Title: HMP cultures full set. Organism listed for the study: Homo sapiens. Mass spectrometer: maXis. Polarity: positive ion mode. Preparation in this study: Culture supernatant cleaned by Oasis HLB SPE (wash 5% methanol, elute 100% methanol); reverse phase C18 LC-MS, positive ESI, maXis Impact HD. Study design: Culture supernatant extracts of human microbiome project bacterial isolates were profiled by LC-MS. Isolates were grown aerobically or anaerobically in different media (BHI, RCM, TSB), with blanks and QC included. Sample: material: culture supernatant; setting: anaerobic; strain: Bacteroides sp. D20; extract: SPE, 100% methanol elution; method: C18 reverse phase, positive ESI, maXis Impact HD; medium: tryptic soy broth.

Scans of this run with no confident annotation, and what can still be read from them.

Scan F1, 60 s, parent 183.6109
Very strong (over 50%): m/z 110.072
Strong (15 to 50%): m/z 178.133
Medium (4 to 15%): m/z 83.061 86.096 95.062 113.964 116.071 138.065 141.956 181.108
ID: No confident match or formula.

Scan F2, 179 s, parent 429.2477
Very strong (over 50%): m/z 227.152 [C15H19N2+] 298.175 [C14H24N3O4+ (C9H9N lost)] 429.247 [precursor]
Strong (15 to 50%): m/z 86.095 130.065 [C9H8N+] 144.081 [C10H10N+] 158.080 [C7H12NO3+] 171.093 312.167 316.163 [C17H22N3O3+ (C6H11NO lost)]
ID: Ion C23H33N4O4+, likely [M+H]+ of C23H32N4O4; structure open. Estimated probability 0.81.

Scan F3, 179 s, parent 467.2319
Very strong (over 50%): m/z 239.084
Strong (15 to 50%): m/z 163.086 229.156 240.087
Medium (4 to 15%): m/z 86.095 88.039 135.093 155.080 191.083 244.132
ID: Small ions: 88.039 C3H6NO2+.

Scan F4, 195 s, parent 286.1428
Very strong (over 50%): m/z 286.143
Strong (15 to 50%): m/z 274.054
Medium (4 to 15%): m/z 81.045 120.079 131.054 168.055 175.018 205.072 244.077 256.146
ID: Ion formula C15H21NNaO3+; adduct and structure open. Another ion of the same compound would help confirm this.

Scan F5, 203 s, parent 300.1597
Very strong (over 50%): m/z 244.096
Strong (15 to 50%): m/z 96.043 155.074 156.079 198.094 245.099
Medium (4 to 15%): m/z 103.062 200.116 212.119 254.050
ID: Neutral losses: C4H8 to 244.096.
